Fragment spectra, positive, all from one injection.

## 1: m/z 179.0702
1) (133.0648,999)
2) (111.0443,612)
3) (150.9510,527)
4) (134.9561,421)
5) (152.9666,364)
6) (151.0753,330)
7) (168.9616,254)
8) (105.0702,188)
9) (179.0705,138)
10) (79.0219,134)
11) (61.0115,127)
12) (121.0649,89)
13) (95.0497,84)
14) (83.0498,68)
Precursor loses CO to 151.0753, CH2O2 to 133.0648, C2H2O3 to 105.0702. Ion C10H11O3+, likely [M+H]+ of C10H10O3; structure open. (p = 0.79). Observed at 1.5 min.

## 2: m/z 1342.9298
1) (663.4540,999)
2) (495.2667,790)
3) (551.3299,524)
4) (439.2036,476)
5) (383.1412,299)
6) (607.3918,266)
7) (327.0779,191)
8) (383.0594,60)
Composition C84H130NO8P2+; not identified further. This ion alone may not settle the call. Much of the strong signal is not assigned to this ion. Observed at 8.3 min.

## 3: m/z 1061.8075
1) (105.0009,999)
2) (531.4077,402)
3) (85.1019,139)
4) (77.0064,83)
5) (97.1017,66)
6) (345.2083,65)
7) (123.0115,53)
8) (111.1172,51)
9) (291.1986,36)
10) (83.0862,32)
Fragment formulas: 123.0115 C3H7O3S+, 111.1172 C8H15+, 105.0009 C3H5O2S+, 97.1017 C7H13+, 85.1019 C6H13+, 77.0064 C2H5OS+. Ion formula probably C60H117O10S2+. (p = 0.58). Observed at 7.6 min.
Chance of each structure for C30H58O5S [2M+H]+: 0.30 Didodecyl 3,3'-sulphinylbispropionate, CCCCCCCCCCCCOC(=O)CC[S+]([O-])CCC(=O)OCCCCCCCCCCCC | 0.70 not listed

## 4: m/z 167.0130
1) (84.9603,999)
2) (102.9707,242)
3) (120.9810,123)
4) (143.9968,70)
Reads as inorganic or metal-containing ion. (p = 0.80). Observed at 2.6 min.

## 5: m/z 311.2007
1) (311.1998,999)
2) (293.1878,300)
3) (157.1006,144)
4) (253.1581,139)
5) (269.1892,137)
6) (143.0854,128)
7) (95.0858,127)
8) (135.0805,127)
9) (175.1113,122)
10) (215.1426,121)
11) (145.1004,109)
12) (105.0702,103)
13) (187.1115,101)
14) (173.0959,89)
Composition C21H27O2+; not identified further. Likely class: Steroids and steroid derivatives. (p = 1.00). Observed at 3.2 min.
Chance of each structure: 0.25 CC(=O)C1=CCC2C3CCC4=CC(=O)CCC4(C)C3=CCC12C as [M+H]+ | 0.06 CC(=O)C1=CCC2C3CC=C4CC(O)CCC4(C)C3C(=O)CC12C as [M+H-H2O]+ | 0.05 CC(=O)C1=CCC2C3CC4OC45CC(=O)CCC5(C)C3CCC12C as [M+H-H2O]+ | 0.05 CC(=O)C1=CCC2C3CC(O)C4=CC(=O)CCC4(C)C3CCC12C as [M+H-H2O]+ (in silico) | 0.59 not listed

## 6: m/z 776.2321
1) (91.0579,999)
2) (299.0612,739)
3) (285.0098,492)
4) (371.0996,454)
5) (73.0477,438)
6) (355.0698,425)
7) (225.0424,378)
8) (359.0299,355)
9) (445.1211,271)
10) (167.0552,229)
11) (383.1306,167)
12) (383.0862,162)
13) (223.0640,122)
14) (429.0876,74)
Reads as siloxane background ion. (p = 0.95). Observed at 7.5 min.

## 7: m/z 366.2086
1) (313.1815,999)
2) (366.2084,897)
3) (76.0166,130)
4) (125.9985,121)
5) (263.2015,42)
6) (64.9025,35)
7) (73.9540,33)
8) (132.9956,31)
Ion formula probably C18H33NNaO3S+. This ion alone may not settle the call. (p = 0.70). Observed at 5.4 min.

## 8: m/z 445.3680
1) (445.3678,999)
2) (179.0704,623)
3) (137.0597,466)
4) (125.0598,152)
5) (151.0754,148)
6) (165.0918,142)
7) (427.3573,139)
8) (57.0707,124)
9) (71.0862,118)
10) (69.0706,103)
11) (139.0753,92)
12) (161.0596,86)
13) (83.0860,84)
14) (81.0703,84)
Precursor loses H2O to 427.3573. Composition C29H49O3+; not identified further. Likely class: Prenol lipids. A better scan would help confirm this. (p = 0.97). Observed at 7.4 min.

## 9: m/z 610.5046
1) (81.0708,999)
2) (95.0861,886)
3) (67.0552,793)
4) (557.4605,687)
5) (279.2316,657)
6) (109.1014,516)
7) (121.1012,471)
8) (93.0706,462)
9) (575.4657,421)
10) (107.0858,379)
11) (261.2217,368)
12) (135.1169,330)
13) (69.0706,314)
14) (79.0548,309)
Ion formula probably C36H68NO6+. Observed at 7.3 min.

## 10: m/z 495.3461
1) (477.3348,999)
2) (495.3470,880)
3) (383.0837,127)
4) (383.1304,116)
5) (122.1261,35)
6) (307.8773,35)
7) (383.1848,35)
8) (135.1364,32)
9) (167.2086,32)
Precursor loses H2O to 477.3348. Tentative formulas, best first: C32H47O4+, score 0.79; C25H52O7P+, score 0.19. If right, neutral C32H46O4, [M+H]+. Observed at 6.7 min.

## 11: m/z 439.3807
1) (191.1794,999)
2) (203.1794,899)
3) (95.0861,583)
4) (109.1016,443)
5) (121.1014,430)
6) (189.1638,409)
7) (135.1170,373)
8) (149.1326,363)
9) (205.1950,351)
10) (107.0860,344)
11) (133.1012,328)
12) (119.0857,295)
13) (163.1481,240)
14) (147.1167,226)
Tentative formulas, best first: C27H51O4+, score 0.52. If right, neutral C27H50O4, [M+H]+. Assuming C27H51O4+: fragments: 203.1794 C15H23+, 191.1794 C14H23+. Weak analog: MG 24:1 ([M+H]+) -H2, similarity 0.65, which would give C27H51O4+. Observed at 5.8 min.

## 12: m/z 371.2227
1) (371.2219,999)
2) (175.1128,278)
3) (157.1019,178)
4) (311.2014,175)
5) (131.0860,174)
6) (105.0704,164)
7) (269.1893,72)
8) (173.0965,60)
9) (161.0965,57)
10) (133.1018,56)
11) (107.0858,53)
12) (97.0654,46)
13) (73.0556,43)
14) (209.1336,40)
Precursor loses C2H4O2 to 311.2014. Ion C23H31O4+, likely [M+H]+ of C23H30O4; structure open. Likely class: Steroids and steroid derivatives. (p = 0.88). Observed at 3.6 min.
Chance of each structure for C23H30O4 [M+H]+: 0.30 Nomegestrol acetate, CC(=O)OC1(C(C)=O)CCC2C3C=C(C)C4=CC(=O)CCC4C3CCC21C | 0.18 CC(=O)OC1(C(C)=O)CCC2C3C=CC4=CC(=O)CCC4(C)C3CCC21C | 0.07 CC(=O)OC1CCC2(C)C(=CC(=O)C3C2CCC2(C)C(C(C)=O)=CCC32)C1 | 0.06 C=C1CC(=O)C=C2CCC3C(CCC4(C)C3CCC4(OC(C)=O)C(C)=O)C12 | 0.39 not listed

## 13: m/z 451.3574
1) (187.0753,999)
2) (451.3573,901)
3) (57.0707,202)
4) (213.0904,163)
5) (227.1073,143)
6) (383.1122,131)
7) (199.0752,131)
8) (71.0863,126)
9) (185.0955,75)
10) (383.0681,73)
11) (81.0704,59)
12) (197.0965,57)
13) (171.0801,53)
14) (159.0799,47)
[M+H]+ of C31H46O2; a weak lead is Phylloquinone, CC(=CCC1=C(C)C(=O)c2ccccc2C1=O)CCCC(C)CCCC(C)CCCC(C)C or something close to it. Likely class: Prenol lipids. (p = 0.55). Observed at 7.6 min.
Chance of each structure for C31H46O2 [M+H]+: 0.55 Phylloquinone, CC(=CCC1=C(C)C(=O)c2ccccc2C1=O)CCCC(C)CCCC(C)CCCC(C)C | 0.13 CC(=CCC1=C(C)C(=O)c2ccccc2C1=O)CCCC(C)CCC(C)CCCCC(C)C | 0.06 Cc1c2c(c3ccccc3c1O)OC(C)(CCCC(C)CCCC(C)CCCC(C)C)C=C2 | 0.26 not listed

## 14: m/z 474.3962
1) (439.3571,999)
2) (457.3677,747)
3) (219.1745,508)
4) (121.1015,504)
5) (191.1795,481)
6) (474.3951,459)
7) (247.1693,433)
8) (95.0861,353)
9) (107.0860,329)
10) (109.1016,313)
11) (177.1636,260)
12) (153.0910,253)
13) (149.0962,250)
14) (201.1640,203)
Ion formula probably C30H52NO3+. (p = 0.84). Observed at 6.9 min.
Chance of each structure for C30H48O3 [M+NH4]+: 0.07 Bryonolic acid, CC1(C(=O)O)CCC2(C)CCC3(C)C4=C(CCC3(C)C2C1)C1(C)CCC(O)C(C)(C)C1CC4 | 0.04 Trametenolic acid, CC(C)=CCCC(C(=O)O)C1CCC2(C)C3=C(CCC12C)C1(C)CCC(O)C(C)(C)C1CC3 | 0.89 not listed

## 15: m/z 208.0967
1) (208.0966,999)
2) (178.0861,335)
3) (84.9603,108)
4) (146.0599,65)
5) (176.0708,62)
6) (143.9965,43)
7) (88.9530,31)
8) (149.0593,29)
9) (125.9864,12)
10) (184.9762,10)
Precursor loses CH2O to 178.0861, CH4O to 176.0708. Observed at 1.6 min.

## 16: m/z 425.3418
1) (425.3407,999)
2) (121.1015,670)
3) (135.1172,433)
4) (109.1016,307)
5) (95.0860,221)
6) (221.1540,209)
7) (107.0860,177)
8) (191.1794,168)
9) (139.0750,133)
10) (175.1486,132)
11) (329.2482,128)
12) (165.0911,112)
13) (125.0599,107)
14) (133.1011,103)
Ion C29H45O2+, likely [M+H]+ of C29H44O2; structure open. Likely class: Steroids and steroid derivatives. A better scan would help confirm this. (p = 0.74). Observed at 6.9 min.
Chance of each structure for C29H44O2 [M+H]+: 0.20 CCC(C=CC(C)C1CCC2C3=C(CCC21C)C1(C)CCC(O)CC1=CC3=O)C(C)C | 0.08 CCC(C=CC(C)C1CCC2C3=CC(=O)C4CC(=O)CCC4(C)C3CCC21C)C(C)C (in silico) | 0.72 not listed

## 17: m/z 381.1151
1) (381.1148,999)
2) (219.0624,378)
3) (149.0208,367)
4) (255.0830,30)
Precursor loses C6H10O5 to 219.0624. Main product ions: 255.0830 C10H16NaO6+, 219.0624 C10H12NaO4+, 149.0208 C6H6NaO3+. [M+Na]+ of C16H22O9; a weak lead is sweroside, C=CC1C(OC2OC(CO)C(O)C(O)C2O)OC=C2C(=O)OCCC21 or something close to it. (p = 0.57). Observed at 1.3 min.
Chance of each structure for C16H22O9 [M+Na]+: 0.57 sweroside, C=CC1C(OC2OC(CO)C(O)C(O)C2O)OC=C2C(=O)OCCC21 | 0.43 not listed

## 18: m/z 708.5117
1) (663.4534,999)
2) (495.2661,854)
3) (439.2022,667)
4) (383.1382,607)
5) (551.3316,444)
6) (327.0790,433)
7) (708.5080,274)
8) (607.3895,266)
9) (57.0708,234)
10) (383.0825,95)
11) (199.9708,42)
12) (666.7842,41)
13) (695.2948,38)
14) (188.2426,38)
Precursor loses C2H7N to 663.4534. Observed at 8.3 min.

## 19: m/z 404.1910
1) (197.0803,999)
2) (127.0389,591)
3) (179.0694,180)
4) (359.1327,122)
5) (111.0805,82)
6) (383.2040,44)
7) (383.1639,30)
Precursor loses C2H7N to 359.1327. Ion formula probably C18H30NO9+. (p = 0.56). Observed at 1.3 min.

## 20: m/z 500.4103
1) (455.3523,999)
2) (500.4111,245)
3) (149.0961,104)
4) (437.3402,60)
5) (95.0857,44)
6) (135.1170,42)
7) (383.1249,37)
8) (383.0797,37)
Precursor loses C2H7N to 455.3523. Fragments: 455.3523 C30H47O3+, 437.3402 C30H45O2+, 149.0961 C10H13O+, 135.1170 C10H15+, 95.0857 C7H11+. Ion formula probably C32H54NO3+. (p = 0.76). Observed at 6.0 min.

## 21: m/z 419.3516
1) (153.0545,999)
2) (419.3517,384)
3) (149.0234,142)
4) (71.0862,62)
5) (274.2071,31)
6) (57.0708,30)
Ion C27H47O3+, likely [M+H]+ of C27H46O3; structure open. (p = 0.87). Observed at 7.5 min.
Chance of each structure for C27H46O3 [M+H]+: 0.08 CCCCCCCCCCCCCCCCCCCCC1=CC(=O)C=C(OC)C1=O (in silico) | 0.04 COc1c(O)cc(O)cc1CCC(C)CCCC(C)CCCC(C)CCC=C(C)C | 0.88 not listed

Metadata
Species: Geissospermum laeve
Mass spectrometer: Q Exactive
Material: leaves
Extract: ethyl acetate (100%)
Method: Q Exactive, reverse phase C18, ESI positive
Dataset: sdiv ecometabolomics toydataset
Tags: ecometabolomics
